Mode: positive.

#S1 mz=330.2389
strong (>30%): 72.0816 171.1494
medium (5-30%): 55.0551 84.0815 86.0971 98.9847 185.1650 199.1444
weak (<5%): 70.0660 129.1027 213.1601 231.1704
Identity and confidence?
C16H32N3O4+; most likely C16H31N3O4 as [M+H]+. No structure assigned. Collision energy 27.5.
Fragment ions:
  m/z 213.1601 C11H21N2O2+
  m/z 199.1444 C10H19N2O2+
  m/z 185.1650 C10H21N2O+
  m/z 171.1494 C9H19N2O+
  m/z 86.0971 C5H12N+
  m/z 84.0815 C5H10N+
  m/z 72.0816 C4H10N+
  m/z 70.0660 C4H8N+
  m/z 55.0551 C4H7+
Ranked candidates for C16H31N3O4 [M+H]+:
  Val-Val-Leu, CC(C)CC(NC(=O)C(NC(=O)C(N)C(C)C)C(C)C)C(=O)O 0.29
  Val-Val-Ile, CCC(C)C(NC(=O)C(NC(=O)C(N)C(C)C)C(C)C)C(=O)O 0.18
  something else 0.53

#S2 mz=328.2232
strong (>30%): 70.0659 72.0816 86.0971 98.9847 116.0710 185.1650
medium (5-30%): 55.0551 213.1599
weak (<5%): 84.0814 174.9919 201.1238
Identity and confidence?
Tentatively Leu-Val-Pro, CC(C)CC(N)C(=O)NC(C(=O)N1CCCC1C(=O)O)C(C)C or a related isomer (C16H29N3O4, [M+H]+). Class: Carboxylic acids and derivatives. Collision energy 27.5.
Fragment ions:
  m/z 213.1599 C11H21N2O2+
  m/z 201.1238 C9H17N2O3+
  m/z 185.1650 C10H21N2O+
  m/z 116.0710 C5H10NO2+
  m/z 86.0971 C5H12N+
  m/z 72.0816 C4H10N+
  m/z 70.0659 C4H8N+
  m/z 55.0551 C4H7+
Ranked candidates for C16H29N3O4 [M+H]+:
  Ile-Val-Pro, CCC(C)C(N)C(=O)NC(C(=O)N1CCCC1C(=O)O)C(C)C 0.10
  Val-Ile-Pro, CCC(C)C(NC(=O)C(N)C(C)C)C(=O)N1CCCC1C(=O)O 0.08
  Leu-Val-Pro, CC(C)CC(N)C(=O)NC(C(=O)N1CCCC1C(=O)O)C(C)C 0.06
  Val-Leu-Pro, CC(C)CC(NC(=O)C(N)C(C)C)C(=O)N1CCCC1C(=O)O 0.04
  something else 0.72

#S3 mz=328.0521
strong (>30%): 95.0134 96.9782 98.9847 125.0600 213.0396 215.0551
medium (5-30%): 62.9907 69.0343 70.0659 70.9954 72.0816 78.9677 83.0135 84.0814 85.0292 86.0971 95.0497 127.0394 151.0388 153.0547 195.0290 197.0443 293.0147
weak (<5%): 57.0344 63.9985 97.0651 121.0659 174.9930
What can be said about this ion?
Small ions: 153.0547 C8H9O3+, 151.0388 C8H7O3+, 127.0394 C6H7O3+, 125.0600 C7H9O2+, 95.0497 C6H7O+. No confident formula. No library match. Collision energy 27.5.

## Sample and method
Organism listed for the study: Allium macrostemon
Acquired on: Q Exactive
Title: Reference metabolome of Allium macrostemon, several tissues, redundant spectra removed
